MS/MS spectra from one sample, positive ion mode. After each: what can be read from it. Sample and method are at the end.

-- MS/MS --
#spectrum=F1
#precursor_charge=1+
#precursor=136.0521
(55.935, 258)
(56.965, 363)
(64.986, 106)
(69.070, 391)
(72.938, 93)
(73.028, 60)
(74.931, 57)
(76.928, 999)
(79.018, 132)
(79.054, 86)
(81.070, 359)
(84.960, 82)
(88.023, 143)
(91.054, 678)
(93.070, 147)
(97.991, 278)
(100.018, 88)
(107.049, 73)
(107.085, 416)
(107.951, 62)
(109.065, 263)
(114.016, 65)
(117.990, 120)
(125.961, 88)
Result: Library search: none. Formula: undetermined. Small ions: 91.054 C7H7+, 79.054 C6H7+, 79.018 C5H3O+, 69.070 C5H9+. RT = 1.3 min

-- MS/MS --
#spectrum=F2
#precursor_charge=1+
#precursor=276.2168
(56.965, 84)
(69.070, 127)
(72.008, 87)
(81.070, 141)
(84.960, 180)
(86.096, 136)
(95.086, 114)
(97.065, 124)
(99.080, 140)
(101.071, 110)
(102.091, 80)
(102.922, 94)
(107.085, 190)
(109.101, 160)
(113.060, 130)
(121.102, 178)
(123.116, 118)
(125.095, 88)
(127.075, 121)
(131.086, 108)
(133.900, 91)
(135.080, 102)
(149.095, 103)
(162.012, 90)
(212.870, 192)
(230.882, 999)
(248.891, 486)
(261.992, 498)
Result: Ion formula C14H30NO4+; adduct and structure open. A better scan would help confirm this. RT = 2.5 min

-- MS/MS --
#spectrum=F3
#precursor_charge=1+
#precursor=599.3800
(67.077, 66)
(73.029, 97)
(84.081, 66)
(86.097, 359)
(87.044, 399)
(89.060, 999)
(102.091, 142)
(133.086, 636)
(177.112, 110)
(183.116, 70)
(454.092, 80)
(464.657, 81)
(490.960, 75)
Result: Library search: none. Formula: undetermined. Small ions: 89.060 C4H9O2+, 87.044 C4H7O2+, 86.097 C5H12N+, 84.081 C5H10N+, 73.029 C3H5O2+. RT = 2.6 min

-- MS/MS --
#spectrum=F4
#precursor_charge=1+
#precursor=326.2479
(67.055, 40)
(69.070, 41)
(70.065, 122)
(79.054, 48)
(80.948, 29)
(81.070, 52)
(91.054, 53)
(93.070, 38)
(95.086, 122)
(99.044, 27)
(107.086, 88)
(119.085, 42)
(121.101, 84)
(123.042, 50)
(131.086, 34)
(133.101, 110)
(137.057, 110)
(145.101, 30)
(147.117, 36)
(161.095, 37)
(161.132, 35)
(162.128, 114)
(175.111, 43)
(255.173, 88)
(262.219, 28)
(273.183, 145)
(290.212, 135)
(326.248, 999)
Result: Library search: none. Formula: undetermined. Small ions: 162.128 C11H16N+, 161.132 C12H17+, 147.117 C11H15+, 145.101 C11H13+, 133.101 C10H13+, 131.086 C10H11+, 121.101 C9H13+, 119.085 C9H11+, 107.086 C8H11+, 95.086 C7H11+, 93.070 C7H9+, 91.054 C7H7+, 81.070 C6H9+, 79.054 C6H7+, 70.065 C4H8N+, 69.070 C5H9+, 67.055 C5H7+. RT = 2.9 min

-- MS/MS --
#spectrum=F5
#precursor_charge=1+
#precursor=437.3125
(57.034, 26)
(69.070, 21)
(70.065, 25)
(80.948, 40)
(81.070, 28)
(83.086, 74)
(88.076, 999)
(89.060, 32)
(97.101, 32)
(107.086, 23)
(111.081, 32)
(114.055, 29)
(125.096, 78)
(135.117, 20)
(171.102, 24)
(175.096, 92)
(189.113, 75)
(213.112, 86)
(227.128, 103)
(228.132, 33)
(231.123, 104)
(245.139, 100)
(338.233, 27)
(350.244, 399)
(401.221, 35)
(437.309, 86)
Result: Tentative composition C23H41N4O4+. RT = 3.0 min.
Annotated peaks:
  83.086 C6H11+
  88.076 C4H10NO+
  125.096 C8H13O+
  175.096 C8H15O4+
  213.112 C11H17O4+
  227.128 C12H19O4+
  231.123 C12H15N4O+
  350.244 C19H32N3O3+ loss of C4H9NO
  437.309 C23H41N4O4+ (precursor)

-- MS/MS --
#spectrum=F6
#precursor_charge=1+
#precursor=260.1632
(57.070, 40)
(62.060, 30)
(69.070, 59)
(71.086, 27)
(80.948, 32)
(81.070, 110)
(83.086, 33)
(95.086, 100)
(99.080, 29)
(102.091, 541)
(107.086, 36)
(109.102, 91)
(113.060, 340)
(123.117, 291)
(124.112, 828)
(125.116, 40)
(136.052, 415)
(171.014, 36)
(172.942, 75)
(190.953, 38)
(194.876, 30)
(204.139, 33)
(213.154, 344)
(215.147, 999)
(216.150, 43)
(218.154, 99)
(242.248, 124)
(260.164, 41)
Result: Tentative composition C16H22NO2+. A better scan would help confirm this. RT = 3.4 min.
Annotated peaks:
  57.070 C4H9+
  69.070 C5H9+
  81.070 C6H9+
  95.086 C7H11+
  102.091 C5H12NO+
  109.102 C8H13+
  113.060 C6H9O2+
  123.117 C9H15+
  124.112 C8H14N+
  136.052 C8H8O2+•
  218.154 C14H20NO+ loss of C2H2O
  260.164 C16H22NO2+ (precursor)

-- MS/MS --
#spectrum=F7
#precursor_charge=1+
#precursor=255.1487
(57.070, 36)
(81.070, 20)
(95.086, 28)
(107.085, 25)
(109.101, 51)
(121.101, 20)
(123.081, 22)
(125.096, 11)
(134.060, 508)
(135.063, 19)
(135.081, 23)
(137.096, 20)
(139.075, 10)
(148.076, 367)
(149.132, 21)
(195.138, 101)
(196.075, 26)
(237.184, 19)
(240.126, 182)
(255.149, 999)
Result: Tentatively N,N-dimethyl-4-[4-(methylamino)benzoyl]aniline, CNc1ccc(C(=O)c2ccc(N(C)C)cc2)cc1 (C16H18N2O, [M+H]+). Class: Benzene and substituted derivatives. RT = 3.5 min.
Annotated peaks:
  57.070 C4H9+
  95.086 C7H11+
  107.085 C8H11+
  109.101 C8H13+
  121.101 C9H13+
  123.081 C8H11O+
  134.060 C8H8NO+
  135.081 C9H11O+
  148.076 C9H10NO+
  196.075 C13H10NO+ loss of C3H9N
  240.126 C15H16N2O+•
  255.149 C16H19N2O+ (precursor)
Candidates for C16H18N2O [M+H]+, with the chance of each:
  63% N,N-dimethyl-4-[4-(methylamino)benzoyl]aniline, CNc1ccc(C(=O)c2ccc(N(C)C)cc2)cc1
  37% none of these

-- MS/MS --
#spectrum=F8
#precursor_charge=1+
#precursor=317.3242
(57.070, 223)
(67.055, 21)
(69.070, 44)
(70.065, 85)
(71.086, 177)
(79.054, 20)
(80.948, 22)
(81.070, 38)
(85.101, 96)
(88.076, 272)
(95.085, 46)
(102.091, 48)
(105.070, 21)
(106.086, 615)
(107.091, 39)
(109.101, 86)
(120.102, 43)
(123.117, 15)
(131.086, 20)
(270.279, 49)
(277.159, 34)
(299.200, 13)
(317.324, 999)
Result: Ion formula C19H42NO2+; adduct and structure open. The selected precursor is its M+1 isotope peak. RT = 4.0 min

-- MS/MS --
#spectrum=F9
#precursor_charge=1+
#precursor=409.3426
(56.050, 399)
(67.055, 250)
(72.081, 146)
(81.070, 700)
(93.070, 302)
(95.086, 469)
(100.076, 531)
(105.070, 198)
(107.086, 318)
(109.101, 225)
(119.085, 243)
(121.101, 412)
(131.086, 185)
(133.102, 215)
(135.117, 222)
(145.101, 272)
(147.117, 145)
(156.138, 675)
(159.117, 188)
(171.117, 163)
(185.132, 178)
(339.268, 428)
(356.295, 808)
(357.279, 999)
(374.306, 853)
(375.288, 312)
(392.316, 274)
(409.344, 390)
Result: Tentative composition C24H45N2O3+. RT = 4.0 min.
Annotated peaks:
  56.050 C3H6N+
  67.055 C5H7+
  72.081 C4H10N+
  81.070 C6H9+
  93.070 C7H9+
  95.086 C7H11+
  100.076 C5H10NO+
  105.070 C8H9+
  107.086 C8H11+
  109.101 C8H13+
  119.085 C9H11+
  121.101 C9H13+
  131.086 C10H11+
  133.102 C10H13+
  135.117 C10H15+
  145.101 C11H13+
  147.117 C11H15+
  156.138 C9H18NO+
  159.117 C12H15+
  171.117 C13H15+
  185.132 C14H17+
  356.295 C24H38NO+ loss of 2 H2O + NH3
  374.306 C24H40NO2+ loss of H2O + NH3
  392.316 C24H42NO3+ loss of NH3
  409.344 C24H45N2O3+ (precursor)

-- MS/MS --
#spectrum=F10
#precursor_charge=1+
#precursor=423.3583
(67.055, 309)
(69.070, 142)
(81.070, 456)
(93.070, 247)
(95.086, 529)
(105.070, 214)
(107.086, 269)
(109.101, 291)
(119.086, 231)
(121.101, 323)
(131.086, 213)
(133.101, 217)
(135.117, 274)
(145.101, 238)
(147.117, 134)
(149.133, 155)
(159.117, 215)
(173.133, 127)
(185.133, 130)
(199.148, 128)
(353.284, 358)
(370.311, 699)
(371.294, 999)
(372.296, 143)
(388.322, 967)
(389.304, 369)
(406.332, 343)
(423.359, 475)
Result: Tentative composition C25H47N2O3+. This ion alone may not settle the call. RT = 4.2 min.
Annotated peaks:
  67.055 C5H7+
  69.070 C5H9+
  81.070 C6H9+
  93.070 C7H9+
  95.086 C7H11+
  105.070 C8H9+
  107.086 C8H11+
  109.101 C8H13+
  119.086 C9H11+
  121.101 C9H13+
  131.086 C10H11+
  133.101 C10H13+
  135.117 C10H15+
  145.101 C11H13+
  147.117 C11H15+
  149.133 C11H17+
  159.117 C12H15+
  173.133 C13H17+
  185.133 C14H17+
  199.148 C15H19+
  370.311 C25H40NO+ loss of 2 H2O + NH3
  388.322 C25H42NO2+ loss of H2O + NH3
  406.332 C25H44NO3+ loss of NH3
  423.359 C25H47N2O3+ (precursor)

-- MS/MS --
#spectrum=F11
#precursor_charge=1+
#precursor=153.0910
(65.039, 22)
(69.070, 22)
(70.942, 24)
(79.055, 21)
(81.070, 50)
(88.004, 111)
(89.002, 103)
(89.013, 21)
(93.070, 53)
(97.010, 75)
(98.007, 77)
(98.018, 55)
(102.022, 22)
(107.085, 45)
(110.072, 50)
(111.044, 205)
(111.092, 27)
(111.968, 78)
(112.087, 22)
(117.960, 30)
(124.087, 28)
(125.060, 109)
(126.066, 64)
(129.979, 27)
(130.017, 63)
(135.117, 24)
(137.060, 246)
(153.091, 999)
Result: Ion formula C9H13O2+; adduct and structure open. RT = 4.4 min

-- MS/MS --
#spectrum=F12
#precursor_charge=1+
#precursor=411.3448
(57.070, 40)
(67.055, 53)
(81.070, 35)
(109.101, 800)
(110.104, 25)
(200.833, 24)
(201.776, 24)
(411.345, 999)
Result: Likely formula C23H48O4 ([M+Na]+, ion C23H48NaO4+). This ion alone may not settle the call. RT = 6.1 min.
Annotated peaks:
  57.070 C4H9+
  67.055 C5H7+
  81.070 C6H9+
  109.101 C8H13+
  411.345 C23H48NaO4+ (precursor)

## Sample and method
Source given for the study: environmental samples
Mass spectrometer: Q Exactive
Study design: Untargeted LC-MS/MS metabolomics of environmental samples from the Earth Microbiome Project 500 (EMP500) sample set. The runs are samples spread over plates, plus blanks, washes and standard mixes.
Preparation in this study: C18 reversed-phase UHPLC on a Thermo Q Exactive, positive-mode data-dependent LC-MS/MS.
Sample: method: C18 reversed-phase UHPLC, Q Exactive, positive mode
Study: EMP 500 Metabolomics
